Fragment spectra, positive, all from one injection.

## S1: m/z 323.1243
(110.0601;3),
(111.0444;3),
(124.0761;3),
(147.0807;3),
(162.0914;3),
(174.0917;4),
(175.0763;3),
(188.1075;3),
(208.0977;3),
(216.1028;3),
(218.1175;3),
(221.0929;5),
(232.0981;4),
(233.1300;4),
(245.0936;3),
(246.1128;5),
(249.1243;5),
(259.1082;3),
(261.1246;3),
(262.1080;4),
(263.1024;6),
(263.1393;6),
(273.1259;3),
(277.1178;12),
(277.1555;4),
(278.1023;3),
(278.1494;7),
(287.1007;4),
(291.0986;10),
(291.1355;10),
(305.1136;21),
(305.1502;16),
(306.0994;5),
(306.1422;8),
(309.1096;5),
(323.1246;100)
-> Ion formula probably C15H19N2O6+. (p = 0.84). Elutes at 138 s.
Assigned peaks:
  110.0601 C6H8NO+
  111.0444 C6H7O2+
  124.0761 C7H10NO+
  147.0807 C10H11O+
  162.0914 C10H12NO+
  174.0917 C11H12NO+
  175.0763 C11H11O2+
  188.1075 C12H14NO+
  208.0977 C11H14NO3+
  216.1028 C13H14NO2+
  218.1175 C13H16NO2+
  221.0929 C11H13N2O3+
  232.0981 C13H14NO3+
  246.1128 C14H16NO3+
  249.1243 C13H17N2O3+
  259.1082 C14H15N2O3+
  261.1246 C14H17N2O3+
  262.1080 C14H16NO4+
  263.1024 C13H15N2O4+
  277.1178 C14H17N2O4+
  278.1023 C14H16NO5+
  291.0986 C14H15N2O5+
  305.1136 C15H17N2O5+
  309.1096 C14H17N2O6+
  323.1246 C15H19N2O6+ (precursor)

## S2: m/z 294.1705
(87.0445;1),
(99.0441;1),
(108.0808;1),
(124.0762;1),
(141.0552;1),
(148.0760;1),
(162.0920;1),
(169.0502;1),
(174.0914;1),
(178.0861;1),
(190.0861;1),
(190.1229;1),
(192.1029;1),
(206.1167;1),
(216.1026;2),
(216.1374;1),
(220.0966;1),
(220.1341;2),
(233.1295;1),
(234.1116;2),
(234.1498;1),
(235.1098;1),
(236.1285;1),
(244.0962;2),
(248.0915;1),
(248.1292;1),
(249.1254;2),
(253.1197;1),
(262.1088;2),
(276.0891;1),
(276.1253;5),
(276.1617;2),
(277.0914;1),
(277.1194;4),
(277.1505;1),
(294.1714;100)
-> Ion formula probably C16H24NO4+. Elutes at 141 s.

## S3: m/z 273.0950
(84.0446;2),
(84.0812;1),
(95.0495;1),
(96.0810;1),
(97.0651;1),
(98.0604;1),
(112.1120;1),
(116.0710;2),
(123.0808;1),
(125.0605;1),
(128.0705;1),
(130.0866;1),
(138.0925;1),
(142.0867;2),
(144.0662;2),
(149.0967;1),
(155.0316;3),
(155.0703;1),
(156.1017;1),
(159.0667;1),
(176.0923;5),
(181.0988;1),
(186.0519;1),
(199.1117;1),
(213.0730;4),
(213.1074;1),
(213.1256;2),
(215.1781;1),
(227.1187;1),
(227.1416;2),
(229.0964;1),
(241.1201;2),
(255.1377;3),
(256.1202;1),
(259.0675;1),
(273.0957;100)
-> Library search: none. Formula: undetermined. Neutral losses: C2H4O2 to 213.0730. Fragments with one fitting formula: 159.0667 C8H7N4+, 155.0703 C8H11O3+, 149.0967 C10H13O+, 144.0662 C6H10NO3+, 142.0867 C7H12NO2+, 130.0866 C6H12NO2+, 128.0705 C6H10NO2+, 123.0808 C8H11O+, 116.0710 C5H10NO2+, 98.0604 C5H8NO+, 97.0651 C6H9O+, 96.0810 C6H10N+, 95.0495 C6H7O+, 84.0812 C5H10N+, 84.0446 C4H6NO+. Elutes at 143 s.

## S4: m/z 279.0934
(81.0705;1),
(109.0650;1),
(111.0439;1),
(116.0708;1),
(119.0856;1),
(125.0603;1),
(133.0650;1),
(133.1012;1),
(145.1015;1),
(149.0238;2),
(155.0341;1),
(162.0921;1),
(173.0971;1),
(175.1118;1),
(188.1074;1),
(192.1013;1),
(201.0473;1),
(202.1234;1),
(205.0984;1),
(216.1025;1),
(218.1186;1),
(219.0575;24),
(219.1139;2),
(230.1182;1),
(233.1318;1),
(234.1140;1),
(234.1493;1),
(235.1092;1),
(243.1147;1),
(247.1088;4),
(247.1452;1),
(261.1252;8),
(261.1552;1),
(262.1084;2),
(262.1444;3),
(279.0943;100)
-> Ion formula probably C18H16OP+. Elutes at 130 s.

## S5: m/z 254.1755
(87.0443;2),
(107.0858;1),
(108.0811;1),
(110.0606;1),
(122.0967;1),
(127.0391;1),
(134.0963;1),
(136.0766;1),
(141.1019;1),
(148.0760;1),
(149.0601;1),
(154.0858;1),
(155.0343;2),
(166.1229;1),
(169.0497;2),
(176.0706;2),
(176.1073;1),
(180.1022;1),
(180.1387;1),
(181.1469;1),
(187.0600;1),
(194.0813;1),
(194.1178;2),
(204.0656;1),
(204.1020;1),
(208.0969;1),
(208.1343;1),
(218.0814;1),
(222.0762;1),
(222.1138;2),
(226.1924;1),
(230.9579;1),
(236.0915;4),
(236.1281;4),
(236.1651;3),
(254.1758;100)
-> Ion formula probably C14H24NO3+. Elutes at 124 s.

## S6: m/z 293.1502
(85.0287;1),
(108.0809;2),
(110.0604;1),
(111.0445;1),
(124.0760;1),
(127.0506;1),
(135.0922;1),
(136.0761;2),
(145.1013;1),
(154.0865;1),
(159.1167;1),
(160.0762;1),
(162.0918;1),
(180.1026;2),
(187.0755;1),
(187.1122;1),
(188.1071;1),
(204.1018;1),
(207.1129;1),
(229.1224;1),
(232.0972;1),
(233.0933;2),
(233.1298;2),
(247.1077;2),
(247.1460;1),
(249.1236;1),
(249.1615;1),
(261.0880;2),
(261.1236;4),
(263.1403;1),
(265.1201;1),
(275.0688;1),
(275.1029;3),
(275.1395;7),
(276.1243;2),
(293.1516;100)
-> Ion C15H21N2O4+, likely [M+H]+ of C15H20N2O4; structure open. (p = 0.78). Elutes at 142 s.
Assigned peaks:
  85.0287 C4H5O2+
  108.0809 C7H10N+
  110.0604 C6H8NO+
  111.0445 C6H7O2+
  124.0760 C7H10NO+
  127.0506 C5H7N2O2+
  135.0922 C8H11N2+
  136.0761 C8H10NO+
  145.1013 C11H13+
  154.0865 C8H12NO2+
  159.1167 C12H15+
  160.0762 C10H10NO+
  162.0918 C10H12NO+
  180.1026 C10H14NO2+
  187.0755 C12H11O2+
  187.1122 C13H15O+
  188.1071 C12H14NO+
  204.1018 C12H14NO2+
  207.1129 C11H15N2O2+
  232.0972 C13H14NO3+
  233.0933 C12H13N2O3+
  233.1298 C13H17N2O2+
  247.1077 C13H15N2O3+
  249.1236 C13H17N2O3+
  261.1236 C14H17N2O3+
  263.1403 C14H19N2O3+
  275.1395 C15H19N2O3+
  276.1243 C15H18NO4+
  293.1516 C15H21N2O4+ (precursor)

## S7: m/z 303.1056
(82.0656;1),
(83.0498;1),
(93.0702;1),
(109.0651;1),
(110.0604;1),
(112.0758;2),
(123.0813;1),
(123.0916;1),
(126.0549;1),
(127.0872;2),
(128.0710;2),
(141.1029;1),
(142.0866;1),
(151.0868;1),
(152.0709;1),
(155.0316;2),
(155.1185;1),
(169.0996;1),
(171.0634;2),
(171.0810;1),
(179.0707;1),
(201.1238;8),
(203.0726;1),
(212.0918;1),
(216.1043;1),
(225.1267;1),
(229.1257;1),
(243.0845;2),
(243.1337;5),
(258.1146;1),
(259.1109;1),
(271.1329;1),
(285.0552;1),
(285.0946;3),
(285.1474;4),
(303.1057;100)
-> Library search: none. Formula: undetermined. Neutral losses: H2O to 285.0946, C2H4O2 to 243.0845, C5H8O4 to 171.0634. Fragments with one fitting formula: 155.1185 C8H15N2O+, 152.0709 C8H10NO2+, 151.0868 C8H11N2O+, 142.0866 C7H12NO2+, 141.1029 C7H13N2O+, 128.0710 C6H10NO2+, 127.0872 C6H11N2O+, 126.0549 C6H8NO2+, 123.0916 C7H11N2+, 123.0813 C8H11O+, 112.0758 C6H10NO+, 110.0604 C6H8NO+, 109.0651 C7H9O+, 93.0702 C7H9+, 83.0498 C5H7O+, 82.0656 C5H8N+. Elutes at 127 s.

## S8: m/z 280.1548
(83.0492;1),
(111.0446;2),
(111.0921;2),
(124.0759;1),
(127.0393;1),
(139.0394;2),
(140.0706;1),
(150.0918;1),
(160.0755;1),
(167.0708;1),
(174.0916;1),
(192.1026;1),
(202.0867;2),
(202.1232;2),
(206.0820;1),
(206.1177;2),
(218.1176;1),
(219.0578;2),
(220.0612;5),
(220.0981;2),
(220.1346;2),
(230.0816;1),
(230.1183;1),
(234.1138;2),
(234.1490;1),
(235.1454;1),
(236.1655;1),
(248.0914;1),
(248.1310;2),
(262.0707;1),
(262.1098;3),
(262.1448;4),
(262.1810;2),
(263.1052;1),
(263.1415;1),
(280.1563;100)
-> Ion formula C15H22NO4+; adduct and structure open. (p = 0.93). Elutes at 135 s.
Assigned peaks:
  83.0492 C5H7O+
  111.0446 C6H7O2+
  124.0759 C7H10NO+
  127.0393 C6H7O3+
  139.0394 C7H7O3+
  140.0706 C7H10NO2+
  150.0918 C9H12NO+
  160.0755 C10H10NO+
  167.0708 C9H11O3+
  174.0916 C11H12NO+
  192.1026 C11H14NO2+
  202.0867 C12H12NO2+
  202.1232 C13H16NO+
  206.0820 C11H12NO3+
  206.1177 C12H16NO2+
  218.1176 C13H16NO2+
  220.0981 C12H14NO3+
  230.1183 C14H16NO2+
  234.1138 C13H16NO3+
  234.1490 C14H20NO2+
  236.1655 C14H22NO2+
  262.1448 C15H20NO3+
  280.1563 C15H22NO4+ (precursor)

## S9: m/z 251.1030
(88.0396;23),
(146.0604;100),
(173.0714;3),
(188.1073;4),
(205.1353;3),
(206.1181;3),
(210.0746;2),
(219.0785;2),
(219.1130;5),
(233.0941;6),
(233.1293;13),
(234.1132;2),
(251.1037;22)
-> Ion C12H15N2O4+, likely [M+H]+ of C12H14N2O4; structure open. (p = 0.78). Elutes at 127 s.
Ranked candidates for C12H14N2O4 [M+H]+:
  10% COC(=O)C(N)CC1(O)C(=O)Nc2ccccc21 (in silico)
  90% not listed
Assigned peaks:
  88.0396 C3H6NO2+
  146.0604 C9H8NO+
  251.1037 C12H15N2O4+ (precursor)

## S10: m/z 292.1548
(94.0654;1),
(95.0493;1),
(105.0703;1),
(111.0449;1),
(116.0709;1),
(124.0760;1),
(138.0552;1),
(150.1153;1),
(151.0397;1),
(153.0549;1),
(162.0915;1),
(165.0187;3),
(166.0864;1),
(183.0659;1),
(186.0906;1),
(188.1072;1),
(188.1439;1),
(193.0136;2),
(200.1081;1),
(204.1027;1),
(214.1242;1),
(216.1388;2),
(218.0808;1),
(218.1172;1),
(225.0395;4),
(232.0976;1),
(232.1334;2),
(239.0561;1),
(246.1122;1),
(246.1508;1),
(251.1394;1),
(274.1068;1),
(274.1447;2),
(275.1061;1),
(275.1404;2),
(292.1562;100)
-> Ion C16H22NO4+, likely [M+H]+ of C16H21NO4; structure open. (p = 0.74). Elutes at 128 s.
Assigned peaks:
  94.0654 C6H8N+
  95.0493 C6H7O+
  105.0703 C8H9+
  111.0449 C6H7O2+
  116.0709 C5H10NO2+
  124.0760 C7H10NO+
  138.0552 C7H8NO2+
  151.0397 C8H7O3+
  153.0549 C8H9O3+
  162.0915 C10H12NO+
  165.0187 C8H5O4+
  166.0864 C9H12NO2+
  183.0659 C9H11O4+
  188.1072 C12H14NO+
  188.1439 C13H18N+
  200.1081 C13H14NO+
  204.1027 C12H14NO2+
  216.1388 C14H18NO+
  218.0808 C12H12NO3+
  218.1172 C13H16NO2+
  232.0976 C13H14NO3+
  232.1334 C14H18NO2+
  246.1122 C14H16NO3+
  274.1447 C16H20NO3+
  292.1562 C16H22NO4+ (precursor)

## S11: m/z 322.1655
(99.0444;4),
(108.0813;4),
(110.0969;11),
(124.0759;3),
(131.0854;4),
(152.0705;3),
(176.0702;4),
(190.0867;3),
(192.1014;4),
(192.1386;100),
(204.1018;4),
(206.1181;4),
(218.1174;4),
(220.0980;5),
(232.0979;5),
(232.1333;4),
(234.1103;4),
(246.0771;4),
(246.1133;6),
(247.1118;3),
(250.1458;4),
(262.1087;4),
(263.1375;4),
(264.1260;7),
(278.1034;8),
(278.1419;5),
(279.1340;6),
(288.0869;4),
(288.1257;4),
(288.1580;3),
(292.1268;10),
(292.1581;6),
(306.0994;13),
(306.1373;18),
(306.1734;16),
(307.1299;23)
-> Ion C17H24NO5+, likely [M+H]+ of C17H23NO5; structure open. (p = 0.81). Elutes at 145 s.
Assigned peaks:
  108.0813 C7H10N+
  110.0969 C7H12N+
  192.1386 C12H18NO+
  218.1174 C13H16NO2+
  220.0980 C12H14NO3+
  232.0979 C13H14NO3+
  246.1133 C14H16NO3+
  262.1087 C14H16NO4+
  278.1034 C14H16NO5+

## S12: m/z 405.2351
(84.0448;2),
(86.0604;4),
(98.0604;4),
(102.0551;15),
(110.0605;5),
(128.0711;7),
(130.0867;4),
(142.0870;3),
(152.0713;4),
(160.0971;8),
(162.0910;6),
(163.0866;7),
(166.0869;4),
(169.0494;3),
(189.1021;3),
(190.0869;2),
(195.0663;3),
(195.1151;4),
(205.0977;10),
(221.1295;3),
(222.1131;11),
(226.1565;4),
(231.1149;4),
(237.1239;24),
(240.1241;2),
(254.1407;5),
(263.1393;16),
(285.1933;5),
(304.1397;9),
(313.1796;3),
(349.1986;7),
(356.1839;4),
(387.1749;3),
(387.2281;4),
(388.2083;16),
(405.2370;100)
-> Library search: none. Candidate ion formulas, none certain: C17H33N4O7+ (77% of fragment height). Top candidate: [M+H]+ of C17H32N4O7. Assuming C17H33N4O7+: fragment formulas: 388.2083 C17H30N3O7+, 349.1986 C15H29N2O7+, 304.1397 C13H22NO7+, 285.1933 C13H25N4O3+, 263.1393 C14H19N2O3+, 240.1241 C12H18NO4+, 222.1131 C12H16NO3+, 221.1295 C12H17N2O2+, 205.0977 C11H13N2O2+, 190.0869 C11H12NO2+, 189.1021 C11H13N2O+, 169.0494 C8H9O4+, 166.0869 C9H12NO2+, 163.0866 C9H11N2O+, 162.0910 C10H12NO+, 160.0971 C7H14NO3+, 152.0713 C8H10NO2+, 142.0870 C7H12NO2+, 130.0867 C6H12NO2+, 128.0711 C6H10NO2+, 110.0605 C6H8NO+, 102.0551 C4H8NO2+, 98.0604 C5H8NO+, 86.0604 C4H8NO+, 84.0448 C4H6NO+. Neutral losses: NH3 to 388.2083. Elutes at 126 s.

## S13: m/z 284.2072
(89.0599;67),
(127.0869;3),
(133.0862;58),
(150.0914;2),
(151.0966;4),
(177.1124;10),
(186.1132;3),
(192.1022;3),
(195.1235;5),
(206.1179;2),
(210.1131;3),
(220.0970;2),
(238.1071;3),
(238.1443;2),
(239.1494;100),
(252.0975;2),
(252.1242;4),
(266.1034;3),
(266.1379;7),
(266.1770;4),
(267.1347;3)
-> Tentatively 3,6,9,12,15-Pentaoxaheptadecan-1-ol, CCOCCOCCOCCOCCOCCO (C12H26O6, [M+NH4]+). Class: Organooxygen compounds. (p = 0.52). Elutes at 145 s.
Ranked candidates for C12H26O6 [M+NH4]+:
  52% 3,6,9,12,15-Pentaoxaheptadecan-1-ol, CCOCCOCCOCCOCCOCCO
  48% not listed
Assigned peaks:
  89.0599 C4H9O2+
  133.0862 C6H13O3+
  195.1235 C8H19O5+
  239.1494 C10H23O6+

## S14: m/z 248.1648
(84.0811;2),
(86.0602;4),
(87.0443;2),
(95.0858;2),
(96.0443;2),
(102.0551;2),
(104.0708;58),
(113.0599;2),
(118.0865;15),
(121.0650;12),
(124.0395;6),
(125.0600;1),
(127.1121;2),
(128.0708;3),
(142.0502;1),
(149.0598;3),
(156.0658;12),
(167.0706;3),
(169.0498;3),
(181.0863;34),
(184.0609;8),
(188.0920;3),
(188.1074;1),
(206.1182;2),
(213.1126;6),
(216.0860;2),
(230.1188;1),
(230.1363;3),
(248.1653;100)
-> Ion formula probably C15H22NO2+. (p = 0.63). Elutes at 139 s.
Assigned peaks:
  84.0811 C5H10N+
  86.0602 C4H8NO+
  104.0708 C4H10NO2+
  118.0865 C5H12NO2+
  121.0650 C8H9O+
  124.0395 C6H6NO2+
  128.0708 C6H10NO2+
  149.0598 C9H9O2+
  248.1653 C15H22NO2+ (precursor)

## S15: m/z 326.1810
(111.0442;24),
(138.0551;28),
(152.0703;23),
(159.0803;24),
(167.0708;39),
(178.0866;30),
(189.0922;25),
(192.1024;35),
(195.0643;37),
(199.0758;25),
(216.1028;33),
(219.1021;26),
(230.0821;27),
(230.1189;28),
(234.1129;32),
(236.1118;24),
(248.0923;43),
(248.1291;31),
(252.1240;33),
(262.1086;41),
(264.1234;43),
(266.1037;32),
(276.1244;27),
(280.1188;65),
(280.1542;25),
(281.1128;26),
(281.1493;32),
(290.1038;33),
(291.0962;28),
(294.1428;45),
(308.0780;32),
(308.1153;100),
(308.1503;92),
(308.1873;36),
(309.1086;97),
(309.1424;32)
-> Ion formula probably C13H28NO8+. This spectrum alone may not be enough to confirm it. Elutes at 129 s.

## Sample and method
Source given for the study: environmental samples
Mass spectrometer: Q Exactive
Study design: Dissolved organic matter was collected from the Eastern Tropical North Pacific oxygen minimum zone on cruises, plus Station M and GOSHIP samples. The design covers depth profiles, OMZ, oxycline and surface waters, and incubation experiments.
Extract: solid phase extraction (PPL), methanol
Material: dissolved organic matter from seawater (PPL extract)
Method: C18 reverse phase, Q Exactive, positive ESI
Setting: Station M
Data set: Lab ETNP 2017 and 2018
Accession: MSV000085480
